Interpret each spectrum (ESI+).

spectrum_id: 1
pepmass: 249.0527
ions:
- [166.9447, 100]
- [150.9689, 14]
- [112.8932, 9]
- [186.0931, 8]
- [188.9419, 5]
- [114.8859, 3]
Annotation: Likely inorganic or metal-containing ion. A better scan would help confirm this. (p = 0.78). RT 0.4 min.

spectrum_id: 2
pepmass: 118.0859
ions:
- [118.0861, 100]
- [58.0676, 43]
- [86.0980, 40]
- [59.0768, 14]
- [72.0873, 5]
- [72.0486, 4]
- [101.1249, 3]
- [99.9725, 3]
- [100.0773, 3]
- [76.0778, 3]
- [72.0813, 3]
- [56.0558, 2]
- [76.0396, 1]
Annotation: The ion is C5H12NO2+. RT 0.1 min.

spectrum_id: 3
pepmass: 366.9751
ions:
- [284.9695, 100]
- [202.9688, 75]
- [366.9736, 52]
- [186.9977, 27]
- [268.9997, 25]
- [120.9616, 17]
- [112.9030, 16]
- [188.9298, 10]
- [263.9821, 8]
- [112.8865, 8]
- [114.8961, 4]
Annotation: Likely inorganic or metal-containing ion. (p = 0.80). RT 0.4 min.

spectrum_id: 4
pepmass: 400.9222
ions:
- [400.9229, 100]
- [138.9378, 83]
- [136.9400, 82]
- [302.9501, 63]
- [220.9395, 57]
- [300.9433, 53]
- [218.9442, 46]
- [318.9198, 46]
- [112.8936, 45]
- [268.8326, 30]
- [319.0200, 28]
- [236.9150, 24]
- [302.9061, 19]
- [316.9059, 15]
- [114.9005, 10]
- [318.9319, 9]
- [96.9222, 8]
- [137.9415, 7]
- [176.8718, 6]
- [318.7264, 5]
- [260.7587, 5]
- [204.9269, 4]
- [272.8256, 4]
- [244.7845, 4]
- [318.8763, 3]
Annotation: Likely inorganic or metal-containing ion. (p = 0.80). RT 0.4 min.

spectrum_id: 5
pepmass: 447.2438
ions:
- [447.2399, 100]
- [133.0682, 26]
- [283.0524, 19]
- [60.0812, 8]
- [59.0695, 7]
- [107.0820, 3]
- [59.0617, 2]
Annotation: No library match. Formula: undetermined. By mass alone: 60.0812 C3H10N+, 59.0617 C2H7N2+. RT 0.5 min.

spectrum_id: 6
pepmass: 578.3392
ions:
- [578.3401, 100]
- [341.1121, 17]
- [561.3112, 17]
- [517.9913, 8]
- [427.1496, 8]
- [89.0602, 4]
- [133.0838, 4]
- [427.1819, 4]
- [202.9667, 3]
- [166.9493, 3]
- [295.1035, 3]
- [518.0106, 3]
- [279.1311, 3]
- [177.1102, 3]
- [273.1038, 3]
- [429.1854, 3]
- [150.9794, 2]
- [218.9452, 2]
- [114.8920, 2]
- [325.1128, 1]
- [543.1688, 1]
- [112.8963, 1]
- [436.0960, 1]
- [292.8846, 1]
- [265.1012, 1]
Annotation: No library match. Formula: undetermined. Losses from the precursor: NH3 to 561.3112. By mass alone: 89.0602 C4H9O2+. Possible markers: 89.0602 (polyethylene glycol unit). RT 0.4 min.

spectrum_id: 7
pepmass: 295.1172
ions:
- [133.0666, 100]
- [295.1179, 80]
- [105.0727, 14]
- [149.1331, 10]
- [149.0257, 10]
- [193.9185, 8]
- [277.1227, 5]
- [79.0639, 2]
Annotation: Ion formula probably C15H19O6+. A better scan would help confirm this. RT 0.6 min.

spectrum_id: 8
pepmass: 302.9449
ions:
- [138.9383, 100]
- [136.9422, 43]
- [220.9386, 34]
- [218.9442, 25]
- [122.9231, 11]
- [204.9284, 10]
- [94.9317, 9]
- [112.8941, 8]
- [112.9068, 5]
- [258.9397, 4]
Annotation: Likely inorganic or metal-containing ion. (p = 0.80). RT 0.4 min.

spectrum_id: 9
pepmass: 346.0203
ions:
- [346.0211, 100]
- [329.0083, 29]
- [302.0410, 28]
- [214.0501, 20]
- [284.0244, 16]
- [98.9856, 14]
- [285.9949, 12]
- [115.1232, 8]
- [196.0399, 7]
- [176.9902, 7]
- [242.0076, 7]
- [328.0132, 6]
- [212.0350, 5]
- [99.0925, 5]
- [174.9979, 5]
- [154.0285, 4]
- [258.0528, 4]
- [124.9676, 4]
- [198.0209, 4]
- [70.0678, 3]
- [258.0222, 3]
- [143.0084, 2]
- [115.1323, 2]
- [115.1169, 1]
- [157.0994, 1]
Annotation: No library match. Formula: undetermined. By mass alone: 115.1232 C6H15N2+, 99.0925 C5H11N2+. RT 0.5 min.

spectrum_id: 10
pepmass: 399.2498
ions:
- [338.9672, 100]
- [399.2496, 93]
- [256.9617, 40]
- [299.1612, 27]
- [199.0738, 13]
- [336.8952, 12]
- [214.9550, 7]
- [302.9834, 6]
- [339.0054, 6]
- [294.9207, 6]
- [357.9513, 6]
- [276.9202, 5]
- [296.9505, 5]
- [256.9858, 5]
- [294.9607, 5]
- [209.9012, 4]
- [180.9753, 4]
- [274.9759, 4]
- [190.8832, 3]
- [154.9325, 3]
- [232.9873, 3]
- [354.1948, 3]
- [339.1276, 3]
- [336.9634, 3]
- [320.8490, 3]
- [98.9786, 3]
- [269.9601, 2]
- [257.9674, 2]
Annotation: Ion formula probably C18H40O7P+. Some main peaks are unassigned, so the spectrum may be mixed. RT 0.2 min.

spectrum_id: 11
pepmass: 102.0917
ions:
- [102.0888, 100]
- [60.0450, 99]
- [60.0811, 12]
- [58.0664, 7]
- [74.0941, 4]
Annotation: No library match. Formula candidates: C5H12NO+, score 0.56. Assuming C5H12NO+: fragments: 60.0811 C3H10N+, 60.0450 C2H6NO+, 58.0664 C3H8N+. Losses from the precursor: C2H2O to 60.0811, C3H6 to 60.0450. RT 0.1 min.

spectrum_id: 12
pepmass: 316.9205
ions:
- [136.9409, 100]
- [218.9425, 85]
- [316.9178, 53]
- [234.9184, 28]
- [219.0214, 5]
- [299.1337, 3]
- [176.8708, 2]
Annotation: Likely salt cluster ion: C4H9O8PNaK2+. (p = 0.97). RT 0.4 min.

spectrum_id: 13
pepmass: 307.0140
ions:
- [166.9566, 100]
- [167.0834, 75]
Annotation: Likely inorganic or metal-containing ion. A better scan would help confirm this. (p = 0.78). RT 0.4 min.

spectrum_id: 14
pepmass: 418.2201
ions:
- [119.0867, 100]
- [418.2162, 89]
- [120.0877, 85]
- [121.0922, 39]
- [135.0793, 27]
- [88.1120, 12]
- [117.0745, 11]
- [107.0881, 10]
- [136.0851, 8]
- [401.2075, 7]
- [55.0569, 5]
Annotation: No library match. Formula: undetermined. By mass alone: 119.0867 C9H11+, 88.1120 C5H14N+. RT 0.6 min.

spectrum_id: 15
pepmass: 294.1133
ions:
- [294.1133, 100, "C18H16NO3+ (precursor)"]
- [276.1039, 58, "C18H14NO2+ (H2O lost)"]
- [234.0900, 20]
- [103.0553, 19, "C8H7+"]
- [112.8952, 9]
- [206.0901, 7]
- [117.0703, 6, "C9H9+"]
- [120.9703, 3]
- [157.0523, 2]
Annotation: Likely oxaprozin, O=C(O)CCc1nc(-c2ccccc2)c(-c2ccccc2)o1 (C18H15NO3, [M+H]+). (p = 0.90). RT 0.4 min.
Structure candidates for C18H15NO3 [M+H]+, most likely first: 90% oxaprozin, O=C(O)CCc1nc(-c2ccccc2)c(-c2ccccc2)o1 | 10% none of these

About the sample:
Run type: pooled QC
Method: positive ion mode
Title: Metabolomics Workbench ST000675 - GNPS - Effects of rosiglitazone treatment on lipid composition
